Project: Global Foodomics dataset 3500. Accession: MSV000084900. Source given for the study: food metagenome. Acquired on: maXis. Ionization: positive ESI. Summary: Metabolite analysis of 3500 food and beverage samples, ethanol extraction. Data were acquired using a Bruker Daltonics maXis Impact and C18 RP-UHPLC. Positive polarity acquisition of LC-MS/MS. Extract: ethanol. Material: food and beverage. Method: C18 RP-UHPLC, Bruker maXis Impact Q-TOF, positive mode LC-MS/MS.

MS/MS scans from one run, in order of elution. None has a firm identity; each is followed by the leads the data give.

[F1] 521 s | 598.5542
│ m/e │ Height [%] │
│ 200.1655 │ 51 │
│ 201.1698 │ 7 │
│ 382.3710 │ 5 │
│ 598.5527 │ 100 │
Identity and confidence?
Ion formula probably C35H72N3O4+. (p = 0.50).
Assigned peaks: 200.1655 C11H22NO2+ | 598.5527 C35H72N3O4+ precursor

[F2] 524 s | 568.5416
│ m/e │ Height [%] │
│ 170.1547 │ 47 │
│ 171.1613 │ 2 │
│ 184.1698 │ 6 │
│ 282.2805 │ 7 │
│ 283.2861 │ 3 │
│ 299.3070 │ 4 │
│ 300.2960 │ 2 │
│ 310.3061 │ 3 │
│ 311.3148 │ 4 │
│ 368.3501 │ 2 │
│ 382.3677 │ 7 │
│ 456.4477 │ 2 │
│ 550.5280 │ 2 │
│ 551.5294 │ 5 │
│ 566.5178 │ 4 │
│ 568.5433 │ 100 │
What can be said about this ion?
By mass alone: 170.1547 C10H20NO+. Tentative formulas, best first: C34H70N3O3+ (63% of fragment height). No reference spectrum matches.

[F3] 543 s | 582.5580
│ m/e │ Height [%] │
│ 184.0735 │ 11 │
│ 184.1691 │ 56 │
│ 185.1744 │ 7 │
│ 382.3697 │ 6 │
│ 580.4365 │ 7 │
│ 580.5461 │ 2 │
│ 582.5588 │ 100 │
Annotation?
Tentative formulas, best first: C35H72N3O3+ (47% of fragment height). If right, neutral C35H71N3O3, [M+H]+. Under C35H72N3O3+: fragment formulas: 382.3697 C24H48NO2+, 184.1691 C11H22NO+. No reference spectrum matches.

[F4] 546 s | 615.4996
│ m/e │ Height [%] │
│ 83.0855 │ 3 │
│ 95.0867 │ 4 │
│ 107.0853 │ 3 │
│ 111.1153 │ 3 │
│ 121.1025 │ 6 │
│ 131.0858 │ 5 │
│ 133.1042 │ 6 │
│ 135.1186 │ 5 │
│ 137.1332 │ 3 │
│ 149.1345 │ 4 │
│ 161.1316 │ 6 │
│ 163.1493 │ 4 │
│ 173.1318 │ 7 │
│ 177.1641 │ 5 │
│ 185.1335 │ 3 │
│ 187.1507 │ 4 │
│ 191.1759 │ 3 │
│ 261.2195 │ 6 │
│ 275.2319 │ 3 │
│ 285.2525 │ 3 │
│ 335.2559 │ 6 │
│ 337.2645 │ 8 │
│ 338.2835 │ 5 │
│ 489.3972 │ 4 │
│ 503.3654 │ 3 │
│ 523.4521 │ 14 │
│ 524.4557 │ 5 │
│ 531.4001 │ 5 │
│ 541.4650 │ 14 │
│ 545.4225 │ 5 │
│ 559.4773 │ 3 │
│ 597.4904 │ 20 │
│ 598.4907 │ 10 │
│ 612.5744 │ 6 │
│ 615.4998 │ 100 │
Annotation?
Ion formula probably C39H67O5+.

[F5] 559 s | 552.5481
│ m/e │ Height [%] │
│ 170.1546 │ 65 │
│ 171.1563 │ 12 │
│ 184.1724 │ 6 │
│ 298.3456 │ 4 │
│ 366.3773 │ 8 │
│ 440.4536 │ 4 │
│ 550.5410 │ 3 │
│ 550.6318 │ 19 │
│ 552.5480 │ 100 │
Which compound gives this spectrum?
Ion C34H70N3O2+, likely [M+H]+ of C34H69N3O2; structure open. Class: Fatty Acyls. This scan alone may not settle the call. (p = 0.75).
Assigned peaks: 170.1546 C10H20NO+ | 298.3456 C20H44N+

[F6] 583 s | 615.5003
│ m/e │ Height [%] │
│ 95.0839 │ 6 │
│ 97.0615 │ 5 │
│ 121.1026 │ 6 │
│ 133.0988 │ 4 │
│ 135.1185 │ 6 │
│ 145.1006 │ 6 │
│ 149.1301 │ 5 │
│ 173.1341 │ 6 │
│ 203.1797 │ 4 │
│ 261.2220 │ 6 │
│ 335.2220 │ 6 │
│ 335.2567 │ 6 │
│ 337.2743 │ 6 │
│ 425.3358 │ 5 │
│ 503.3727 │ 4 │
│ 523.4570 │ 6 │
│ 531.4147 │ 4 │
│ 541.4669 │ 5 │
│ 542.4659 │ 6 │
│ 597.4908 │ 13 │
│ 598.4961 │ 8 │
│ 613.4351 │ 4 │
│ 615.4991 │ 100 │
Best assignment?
Ion formula probably C39H67O5+.

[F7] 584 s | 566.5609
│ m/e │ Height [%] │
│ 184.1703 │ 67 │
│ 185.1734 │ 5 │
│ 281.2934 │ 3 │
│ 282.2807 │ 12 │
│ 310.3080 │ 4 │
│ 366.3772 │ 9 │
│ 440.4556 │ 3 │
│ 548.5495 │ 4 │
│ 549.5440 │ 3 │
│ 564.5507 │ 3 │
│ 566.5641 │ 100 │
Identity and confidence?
Ion formula probably C35H72N3O2+. This scan alone may not settle the call. (p = 0.70).
Assigned peaks: 184.1703 C11H22NO+ | 282.2807 C18H36NO+ | 440.4556 C27H58N3O+ | 548.5495 C35H70N3O+ loss of H2O | 566.5641 C35H72N3O2+ precursor

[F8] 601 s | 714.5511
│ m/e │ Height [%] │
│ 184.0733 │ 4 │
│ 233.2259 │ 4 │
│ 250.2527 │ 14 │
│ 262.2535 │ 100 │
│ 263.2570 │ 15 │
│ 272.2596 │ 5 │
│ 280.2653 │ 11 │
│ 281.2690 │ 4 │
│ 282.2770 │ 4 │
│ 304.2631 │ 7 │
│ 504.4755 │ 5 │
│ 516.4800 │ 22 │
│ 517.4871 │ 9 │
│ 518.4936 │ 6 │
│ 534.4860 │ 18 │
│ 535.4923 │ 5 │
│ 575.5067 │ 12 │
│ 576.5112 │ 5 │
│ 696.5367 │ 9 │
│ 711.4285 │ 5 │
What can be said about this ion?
Tentatively the lipid HexCer 34:2;O3 (C40H75NO9, [M+H]+). (p = 0.52).
Assigned peaks: 233.2259 C17H29+ | 250.2527 C17H32N+ | 262.2535 C18H32N+ | 272.2596 C16H34NO2+ | 280.2653 C18H34NO+ | 304.2631 C20H34NO+ | 504.4755 C33H62NO2+ | 516.4800 C34H62NO2+ | 518.4936 C34H64NO2+ | 534.4860 C34H64NO3+ | 575.5067 C37H67O4+

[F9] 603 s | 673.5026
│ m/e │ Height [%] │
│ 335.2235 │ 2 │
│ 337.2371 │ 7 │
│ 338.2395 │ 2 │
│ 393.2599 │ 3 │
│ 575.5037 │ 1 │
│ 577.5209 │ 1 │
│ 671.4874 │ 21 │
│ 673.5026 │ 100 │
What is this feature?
Ion formula probably C39H70NaO7+.

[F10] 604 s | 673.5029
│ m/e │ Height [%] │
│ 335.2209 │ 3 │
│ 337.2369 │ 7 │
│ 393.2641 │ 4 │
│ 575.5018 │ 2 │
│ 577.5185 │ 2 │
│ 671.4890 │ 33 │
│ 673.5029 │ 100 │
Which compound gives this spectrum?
Ion formula probably C39H70NaO7+.

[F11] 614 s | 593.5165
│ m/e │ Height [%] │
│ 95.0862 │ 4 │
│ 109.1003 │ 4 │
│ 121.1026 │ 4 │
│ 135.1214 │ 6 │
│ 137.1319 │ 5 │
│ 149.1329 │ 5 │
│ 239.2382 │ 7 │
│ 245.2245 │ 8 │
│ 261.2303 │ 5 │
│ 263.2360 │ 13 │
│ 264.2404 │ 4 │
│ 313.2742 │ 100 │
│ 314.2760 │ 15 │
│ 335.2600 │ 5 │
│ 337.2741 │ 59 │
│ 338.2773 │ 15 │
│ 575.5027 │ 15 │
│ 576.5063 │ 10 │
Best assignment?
Ion formula probably C37H69O5+.
Assigned peaks: 95.0862 C7H11+ | 109.1003 C8H13+ | 137.1319 C10H17+ | 149.1329 C11H17+ | 239.2382 C16H31O+ | 263.2360 C18H31O+ | 313.2742 C19H37O3+ | 335.2600 C21H35O3+ | 337.2741 C21H37O3+ | 575.5027 C37H67O4+ loss of H2O

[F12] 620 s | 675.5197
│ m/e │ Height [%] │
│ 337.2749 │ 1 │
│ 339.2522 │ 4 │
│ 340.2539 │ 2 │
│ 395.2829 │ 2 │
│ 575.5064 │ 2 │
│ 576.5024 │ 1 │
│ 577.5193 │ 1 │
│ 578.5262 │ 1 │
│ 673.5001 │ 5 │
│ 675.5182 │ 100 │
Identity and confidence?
Ion formula probably C39H72NaO7+.

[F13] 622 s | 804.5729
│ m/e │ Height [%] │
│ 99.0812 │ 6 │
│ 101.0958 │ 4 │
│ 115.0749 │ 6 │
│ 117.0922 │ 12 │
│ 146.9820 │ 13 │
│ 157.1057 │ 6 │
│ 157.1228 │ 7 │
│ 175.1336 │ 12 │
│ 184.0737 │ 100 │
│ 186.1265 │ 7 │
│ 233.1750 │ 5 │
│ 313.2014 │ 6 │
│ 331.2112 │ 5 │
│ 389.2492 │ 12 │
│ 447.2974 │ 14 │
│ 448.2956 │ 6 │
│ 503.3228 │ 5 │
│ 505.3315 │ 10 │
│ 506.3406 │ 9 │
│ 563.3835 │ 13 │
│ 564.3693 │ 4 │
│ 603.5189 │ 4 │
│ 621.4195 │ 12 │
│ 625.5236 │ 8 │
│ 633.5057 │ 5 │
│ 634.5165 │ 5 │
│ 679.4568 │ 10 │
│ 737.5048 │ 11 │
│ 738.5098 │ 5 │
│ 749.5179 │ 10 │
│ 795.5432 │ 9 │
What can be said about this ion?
By mass alone: 157.1228 C9H17O2+, 99.0812 C6H11O+. Formula: undetermined. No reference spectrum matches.

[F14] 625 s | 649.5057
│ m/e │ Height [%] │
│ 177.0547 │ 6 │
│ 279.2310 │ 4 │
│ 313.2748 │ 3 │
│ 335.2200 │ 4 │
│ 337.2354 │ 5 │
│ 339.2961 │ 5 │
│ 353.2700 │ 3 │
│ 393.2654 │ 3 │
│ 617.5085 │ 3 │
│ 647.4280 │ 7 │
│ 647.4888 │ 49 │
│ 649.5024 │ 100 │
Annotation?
Ion formula probably C37H70NaO7+.

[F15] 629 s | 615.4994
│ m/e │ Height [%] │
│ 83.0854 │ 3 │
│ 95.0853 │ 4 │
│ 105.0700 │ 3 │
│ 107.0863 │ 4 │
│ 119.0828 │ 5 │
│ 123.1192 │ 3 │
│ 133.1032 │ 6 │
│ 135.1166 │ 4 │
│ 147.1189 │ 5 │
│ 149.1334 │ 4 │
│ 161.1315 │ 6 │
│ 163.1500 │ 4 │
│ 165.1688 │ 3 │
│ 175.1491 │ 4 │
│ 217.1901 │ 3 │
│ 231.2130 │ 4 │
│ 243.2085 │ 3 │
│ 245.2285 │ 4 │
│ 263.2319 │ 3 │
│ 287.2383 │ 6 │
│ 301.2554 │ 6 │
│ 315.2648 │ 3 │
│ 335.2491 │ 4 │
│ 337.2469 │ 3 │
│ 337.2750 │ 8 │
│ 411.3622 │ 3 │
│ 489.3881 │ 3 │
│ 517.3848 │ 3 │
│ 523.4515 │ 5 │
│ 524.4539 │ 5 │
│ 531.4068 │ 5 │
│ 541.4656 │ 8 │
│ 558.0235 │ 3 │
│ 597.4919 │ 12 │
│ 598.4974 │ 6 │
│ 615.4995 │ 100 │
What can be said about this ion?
The ion is C39H67O5+.

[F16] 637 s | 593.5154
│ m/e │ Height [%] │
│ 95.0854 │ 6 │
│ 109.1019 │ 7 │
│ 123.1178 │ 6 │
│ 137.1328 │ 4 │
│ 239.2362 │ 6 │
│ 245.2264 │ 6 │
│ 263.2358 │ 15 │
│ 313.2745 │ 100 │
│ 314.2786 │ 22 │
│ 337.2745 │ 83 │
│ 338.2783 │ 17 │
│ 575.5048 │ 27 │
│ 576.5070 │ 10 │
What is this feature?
Ion formula probably C37H69O5+.
Assigned peaks: 95.0854 C7H11+ | 109.1019 C8H13+ | 123.1178 C9H15+ | 137.1328 C10H17+ | 239.2362 C16H31O+ | 245.2264 C18H29+ | 263.2358 C18H31O+ | 313.2745 C19H37O3+ | 337.2745 C21H37O3+ | 575.5048 C37H67O4+ loss of H2O
